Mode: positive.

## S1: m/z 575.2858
mass=98.059, height=19 (C5H8NO+)
mass=110.072, height=20 (C5H8N3+)
mass=120.049, height=14
mass=120.081, height=34
mass=129.098, height=13
mass=155.083, height=26
mass=198.132, height=20
mass=207.100, height=13 (C12H15O3+)
mass=217.083, height=18 (C9H9N6O+)
mass=217.135, height=36
mass=226.121, height=16 (C15H16NO+)
mass=245.127, height=80 (C14H17N2O2+)
mass=314.171, height=56 (C14H24N3O5+)
mass=315.163, height=13
mass=331.164, height=43 (C18H23N2O4+)
mass=332.170, height=19
mass=350.139, height=22 (C21H20NO4+)
mass=419.724, height=16
mass=428.213, height=49 (C18H30N5O7+)
mass=429.252, height=21
mass=573.286, height=23
mass=575.284, height=100 (C27H39N6O8+ (precursor))
Call: [M+H]+ of C27H38N6O8; a weak lead is NC(=O)CCC(NC(=O)C1CCCN1C(=O)C1CCCN1C(=O)C(N)Cc1ccccc1)C(=O)NC(CO)C(=O)O or something close to it. Likely class: Polypeptides. A better scan would help confirm this. (p = 0.69). RT = 2.1 min.
Chance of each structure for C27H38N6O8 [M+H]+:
NC(=O)CCC(NC(=O)C1CCCN1C(=O)C1CCCN1C(=O)C(N)Cc1ccccc1)C(=O)NC(CO)C(=O)O, p=0.69
none of these, p=0.31

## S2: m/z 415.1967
mass=84.080, height=12 (C5H10N+)
mass=86.058, height=10
mass=86.097, height=35 (C5H12N+)
mass=91.054, height=11 (C7H7+)
mass=110.072, height=11 (C5H8N3+)
mass=115.087, height=8 (C5H11N2O+)
mass=127.084, height=12
mass=129.098, height=17
mass=136.077, height=100
mass=137.078, height=13
mass=143.118, height=10 (C7H15N2O+)
mass=155.081, height=10 (C7H11N2O2+)
mass=156.075, height=9 (C6H10N3O2+)
mass=171.074, height=9
mass=185.099, height=10
mass=187.106, height=26 (C8H15N2O3+)
mass=197.100, height=14
mass=227.115, height=32 (C11H17NO4+•)
mass=239.102, height=10 (C11H15N2O4+)
mass=244.133, height=23 (C15H18NO2+)
mass=260.160, height=12 (C11H22N3O4+)
mass=407.204, height=9
Call: Likely formula C21H26N4O5 ([M+H]+, ion C21H27N4O5+). A better scan would help confirm this. (p = 0.72). RT = 2.1 min

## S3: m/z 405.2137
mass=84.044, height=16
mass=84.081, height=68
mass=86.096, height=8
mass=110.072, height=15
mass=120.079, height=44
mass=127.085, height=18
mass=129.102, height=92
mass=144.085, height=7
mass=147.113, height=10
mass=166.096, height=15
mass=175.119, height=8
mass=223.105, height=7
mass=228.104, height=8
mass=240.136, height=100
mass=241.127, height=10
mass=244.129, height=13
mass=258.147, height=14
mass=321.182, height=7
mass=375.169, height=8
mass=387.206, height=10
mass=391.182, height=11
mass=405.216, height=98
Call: Small ions: 86.096 C5H12N+, 84.081 C5H10N+, 84.044 C4H6NO+. No formula scored well. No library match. RT = 2.1 min

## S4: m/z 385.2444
mass=84.044, height=12 (C4H6NO+)
mass=86.060, height=10 (C4H8NO+)
mass=86.097, height=24 (C5H12N+)
mass=101.071, height=16 (C4H9N2O+)
mass=110.070, height=62 (C5H8N3+)
mass=124.076, height=17 (C7H10NO+)
mass=129.104, height=10
mass=136.075, height=9 (C8H10NO+)
mass=155.093, height=27 (C6H11N4O+)
mass=169.131, height=13
mass=183.149, height=16 (C10H19N2O+)
mass=197.128, height=26 (C10H17N2O2+)
mass=211.144, height=15 (C11H19N2O2+)
mass=217.121, height=9
mass=229.155, height=12 (C11H21N2O3+)
mass=259.136, height=11
mass=266.125, height=20 (C13H18N2O4+•)
mass=286.176, height=100 (C13H24N3O4+ loss of C5H9NO)
mass=314.173, height=9
mass=315.152, height=27
mass=363.181, height=18
mass=385.245, height=48 (C18H33N4O5+ (precursor))
Call: Tentative composition C18H33N4O5+. A better scan would help confirm this. (p = 0.81). RT = 2.1 min

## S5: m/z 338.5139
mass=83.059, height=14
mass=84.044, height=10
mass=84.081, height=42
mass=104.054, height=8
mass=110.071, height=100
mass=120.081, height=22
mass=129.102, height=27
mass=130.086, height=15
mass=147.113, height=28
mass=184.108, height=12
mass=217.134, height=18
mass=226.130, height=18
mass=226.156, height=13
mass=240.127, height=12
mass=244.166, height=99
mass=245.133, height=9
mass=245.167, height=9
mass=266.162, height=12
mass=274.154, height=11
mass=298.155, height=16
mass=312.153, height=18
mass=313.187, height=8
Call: Small ions: 84.081 C5H10N+, 84.044 C4H6NO+. No formula scored well. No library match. RT = 2.2 min

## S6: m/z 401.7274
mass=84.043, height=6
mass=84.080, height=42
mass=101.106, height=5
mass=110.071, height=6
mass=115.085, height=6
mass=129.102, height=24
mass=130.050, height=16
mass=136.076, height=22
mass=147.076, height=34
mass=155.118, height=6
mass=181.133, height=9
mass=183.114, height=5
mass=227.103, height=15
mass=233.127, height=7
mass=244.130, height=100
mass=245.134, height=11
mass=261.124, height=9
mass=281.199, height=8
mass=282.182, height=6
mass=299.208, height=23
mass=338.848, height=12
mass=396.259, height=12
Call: Small ions: 155.118 C8H15N2O+, 136.076 C8H10NO+, 130.050 C5H8NO3+, 115.085 C5H11N2O+, 101.106 C5H13N2+, 84.080 C5H10N+. No formula scored well. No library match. RT = 2.2 min

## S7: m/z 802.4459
mass=84.080, height=6 (C5H10N+)
mass=129.102, height=6 (C6H13N2O+)
mass=130.049, height=3 (C5H8NO3+)
mass=143.118, height=3 (C7H15N2O+)
mass=147.077, height=12 (C5H11N2O3+)
mass=171.075, height=3 (C7H11N2O3+)
mass=181.134, height=3 (C10H17N2O+)
mass=227.102, height=3
mass=233.129, height=5 (C13H17N2O2+)
mass=244.130, height=42
mass=245.132, height=5
mass=261.124, height=4
mass=281.198, height=3 (C14H25N4O2+)
mass=299.208, height=4
mass=407.193, height=4
mass=504.244, height=7
mass=551.758, height=3
mass=713.805, height=4
mass=717.832, height=3
mass=798.861, height=5
mass=799.360, height=3
mass=802.446, height=100 (C38H60N9O10+ (precursor))
Call: [M+H]+ of C38H59N9O10; a weak lead is CC(NC(=O)C(N)CCCCN)C(=O)NC(C(=O)N1CCCC1C(=O)NC(Cc1ccc(O)cc1)C(=O)N1CCCC1C(=O)NC(CCC(N)=O)C(=O)O)C(C)C or something close to it. (p = 0.53). RT = 2.2 min.
Chance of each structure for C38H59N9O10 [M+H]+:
CC(NC(=O)C(N)CCCCN)C(=O)NC(C(=O)N1CCCC1C(=O)NC(Cc1ccc(O)cc1)C(=O)N1CCCC1C(=O)NC(CCC(N)=O)C(=O)O)C(C)C, p=0.53
none of these, p=0.47

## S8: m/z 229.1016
mass=86.095, height=4
mass=125.071, height=16 (C6H9N2O+)
mass=143.072, height=8
mass=144.075, height=2
mass=146.059, height=3
mass=153.103, height=3
mass=158.097, height=16
mass=168.084, height=8 (C9H14NS+ loss of CH3NO2)
mass=169.085, height=2
mass=181.098, height=100 (C9H13N2O2+ loss of CH4S)
mass=182.101, height=10
mass=188.069, height=5
mass=214.088, height=4
mass=229.103, height=9
Call: [M+H]+ of C10H16N2O2S; a weak lead is cyclo(methionylpropyl), CSCCC1NC(=O)C2CCCN2C1=O or something close to it. Likely class: Carboxylic acids and derivatives. (p = 0.63). RT = 2.2 min.
Chance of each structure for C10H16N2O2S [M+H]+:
cyclo(methionylpropyl), CSCCC1NC(=O)C2CCCN2C1=O, p=0.63
none of these, p=0.37

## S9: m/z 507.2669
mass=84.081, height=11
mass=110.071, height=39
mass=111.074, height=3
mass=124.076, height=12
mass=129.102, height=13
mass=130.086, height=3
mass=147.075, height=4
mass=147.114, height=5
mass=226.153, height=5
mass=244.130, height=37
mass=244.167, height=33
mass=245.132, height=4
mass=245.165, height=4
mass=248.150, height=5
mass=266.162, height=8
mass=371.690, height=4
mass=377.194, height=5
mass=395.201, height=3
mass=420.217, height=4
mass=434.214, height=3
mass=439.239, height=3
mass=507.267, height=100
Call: Small ions: 147.075 C5H11N2O3+, 84.081 C5H10N+. Tentative formulas, best first: C24H40N2NaO8+ (score 0.10, explains 90%). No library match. RT = 2.2 min

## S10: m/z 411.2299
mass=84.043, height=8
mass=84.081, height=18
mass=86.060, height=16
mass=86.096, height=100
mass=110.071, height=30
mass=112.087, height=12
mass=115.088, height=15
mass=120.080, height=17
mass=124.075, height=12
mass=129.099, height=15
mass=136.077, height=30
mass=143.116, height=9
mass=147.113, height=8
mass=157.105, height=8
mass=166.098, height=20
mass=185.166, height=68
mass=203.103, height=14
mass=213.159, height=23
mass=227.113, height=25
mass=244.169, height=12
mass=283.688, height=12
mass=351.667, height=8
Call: Small ions: 86.096 C5H12N+, 86.060 C4H8NO+, 84.081 C5H10N+. No formula scored well. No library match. RT = 2.2 min

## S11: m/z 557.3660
mass=84.080, height=20 (C5H10N+)
mass=86.097, height=19
mass=116.071, height=11 (C5H10NO2+)
mass=124.075, height=7 (C7H10NO+)
mass=127.087, height=9 (C6H11N2O+)
mass=129.102, height=100 (C6H13N2O+)
mass=130.103, height=7
mass=155.082, height=7 (C7H11N2O2+)
mass=157.135, height=8
mass=185.129, height=8 (C9H17N2O2+)
mass=217.118, height=19
mass=229.156, height=8 (C11H21N2O3+)
mass=230.151, height=39
mass=256.167, height=17
mass=270.179, height=8 (C13H24N3O3+)
mass=311.208, height=14
mass=329.221, height=44
mass=369.251, height=20
mass=414.303, height=10 (C20H40N5O4+)
mass=442.303, height=94
mass=443.306, height=26
mass=557.367, height=87 (C26H49N6O7+ (precursor))
Call: [M+H]+ of C26H48N6O7; a weak lead is CCC(C)C(NC(=O)C(NC(=O)C(CCCCN)NC(=O)C(N)C(C)O)C(C)C)C(=O)N1CCCC1C(=O)O or something close to it. (p = 0.51). RT = 2.2 min.
Chance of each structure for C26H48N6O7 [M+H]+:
CCC(C)C(NC(=O)C(NC(=O)C(CCCCN)NC(=O)C(N)C(C)O)C(C)C)C(=O)N1CCCC1C(=O)O, p=0.16
none of these, p=0.84

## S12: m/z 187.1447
mass=84.080, height=91 (C5H10N+)
mass=85.084, height=5
mass=86.096, height=100 (C5H12N+)
mass=87.098, height=6
mass=101.107, height=6 (C5H13N2+ loss of C4H6O2)
mass=129.103, height=31 (C6H13N2O+ loss of C3H6O)
mass=130.085, height=2
mass=130.103, height=3
mass=132.101, height=6 (C6H14NO2+ loss of C3H5N)
mass=147.113, height=10 (C6H15N2O2+ loss of C3H4)
mass=187.145, height=10 (C9H19N2O2+ (precursor))
Call: Likely formula C9H18N2O2 ([M+H]+, ion C9H19N2O2+). Likely class: Carboxylic acids and derivatives. (p = 0.82). RT = 2.2 min

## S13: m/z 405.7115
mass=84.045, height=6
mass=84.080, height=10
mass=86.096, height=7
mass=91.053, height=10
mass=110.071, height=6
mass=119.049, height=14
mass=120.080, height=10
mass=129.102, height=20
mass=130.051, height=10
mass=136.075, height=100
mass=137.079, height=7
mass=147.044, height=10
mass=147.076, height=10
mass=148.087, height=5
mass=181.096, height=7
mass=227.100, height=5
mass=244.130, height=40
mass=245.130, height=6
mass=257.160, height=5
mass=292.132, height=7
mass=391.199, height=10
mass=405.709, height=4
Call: Small ions: 86.096 C5H12N+, 84.080 C5H10N+, 84.045 C4H6NO+. No formula scored well. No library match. RT = 2.2 min

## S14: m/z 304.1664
mass=84.044, height=14 (C4H6NO+)
mass=84.081, height=16 (C5H10N+)
mass=86.097, height=23 (C5H12N+)
mass=110.072, height=17
mass=120.080, height=15
mass=129.103, height=10 (C6H13N2O+)
mass=130.051, height=30 (C5H8NO3+)
mass=132.081, height=27 (C9H10N+)
mass=136.076, height=41 (C8H10NO+)
mass=144.081, height=24 (C10H10N+)
mass=146.059, height=16 (C9H8NO+)
mass=159.091, height=77 (C10H11N2+)
mass=169.133, height=24 (C9H17N2O+)
mass=170.063, height=13
mass=188.072, height=60
mass=197.130, height=46
mass=205.097, height=100 (C11H13N2O2+ loss of C5H9NO)
mass=233.131, height=29
mass=244.129, height=30
mass=261.125, height=19
mass=287.141, height=56
mass=304.166, height=22 (C16H22N3O3+ (precursor))
Call: Likely Val-trp, CC(C)C(N)C(=O)NC(Cc1c[nH]c2ccccc12)C(=O)O or a close isomer (C16H21N3O3, [M+H]+). Likely class: Carboxylic acids and derivatives. (p = 0.75). RT = 2.2 min.
Chance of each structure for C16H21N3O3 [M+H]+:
Val-trp, CC(C)C(N)C(=O)NC(Cc1c[nH]c2ccccc12)C(=O)O, p=0.21
2-(2-aminopentanoylamino)-3-(1H-indol-3-yl)propanoic acid, CCCC(N)C(=O)NC(Cc1c[nH]c2ccccc12)C(=O)O, p=0.18
tryptophylvaline, CC(C)C(NC(=O)C(N)Cc1c[nH]c2ccccc12)C(=O)O, p=0.04
none of these, p=0.57

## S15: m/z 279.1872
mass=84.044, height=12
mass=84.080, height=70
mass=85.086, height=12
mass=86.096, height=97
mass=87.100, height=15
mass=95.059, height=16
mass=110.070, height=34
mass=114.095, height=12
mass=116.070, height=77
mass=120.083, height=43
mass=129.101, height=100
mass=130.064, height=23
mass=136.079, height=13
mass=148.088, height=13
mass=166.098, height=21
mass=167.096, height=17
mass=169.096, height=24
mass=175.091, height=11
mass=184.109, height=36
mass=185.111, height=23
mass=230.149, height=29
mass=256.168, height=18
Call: Tentative composition C19H23N2+. A better scan would help confirm this. Much of the strong signal is not assigned to this ion. RT = 2.2 min

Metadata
Study organism: Homo sapiens
Mass spectrometer: maXis
Study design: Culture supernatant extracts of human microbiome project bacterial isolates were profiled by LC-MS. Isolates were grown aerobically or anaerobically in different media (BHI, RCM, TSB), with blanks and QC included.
Sample: method: C18 reverse phase, positive ESI, maXis Impact HD; medium: brain heart infusion broth; extract: SPE, 100% methanol elution; material: culture supernatant; setting: anaerobic; strain: Fusobacterium nucleatum CTI-06
Dataset: HMP cultures full set
